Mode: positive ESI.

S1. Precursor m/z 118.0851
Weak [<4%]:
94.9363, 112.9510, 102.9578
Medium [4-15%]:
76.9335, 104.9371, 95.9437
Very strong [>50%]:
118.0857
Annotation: Ion formula C5H12NO2+; adduct and structure open. This scan alone may not settle the call. Observed at 14.6 min.

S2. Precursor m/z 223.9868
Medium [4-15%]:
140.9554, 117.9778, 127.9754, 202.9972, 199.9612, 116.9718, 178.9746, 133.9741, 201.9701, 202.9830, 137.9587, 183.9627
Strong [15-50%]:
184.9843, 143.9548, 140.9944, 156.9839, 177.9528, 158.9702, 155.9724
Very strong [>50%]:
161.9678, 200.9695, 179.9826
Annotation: Reads as inorganic or metal-containing ion. Estimated probability 0.80. Observed at 14.6 min.

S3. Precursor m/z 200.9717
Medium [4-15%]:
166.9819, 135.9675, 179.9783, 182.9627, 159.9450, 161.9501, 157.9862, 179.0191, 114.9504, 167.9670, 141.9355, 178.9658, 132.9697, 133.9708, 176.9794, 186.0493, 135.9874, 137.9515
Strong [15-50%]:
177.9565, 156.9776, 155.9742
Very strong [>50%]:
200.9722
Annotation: Reads as inorganic or metal-containing ion. This scan alone may not settle the call. Estimated probability 0.78. Observed at 14.6 min.

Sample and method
Organism: Citrus sinensis
Acquired on: maXis 4G
Preparation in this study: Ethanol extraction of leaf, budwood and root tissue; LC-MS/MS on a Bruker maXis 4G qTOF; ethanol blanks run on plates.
Disease rating: 3.5
Material: Roots
Genotype: rootstock Sour Orange
Health: Sick
Setting: orchard grove
Strain: Parson Brown scion
Extract: ethanol
Title: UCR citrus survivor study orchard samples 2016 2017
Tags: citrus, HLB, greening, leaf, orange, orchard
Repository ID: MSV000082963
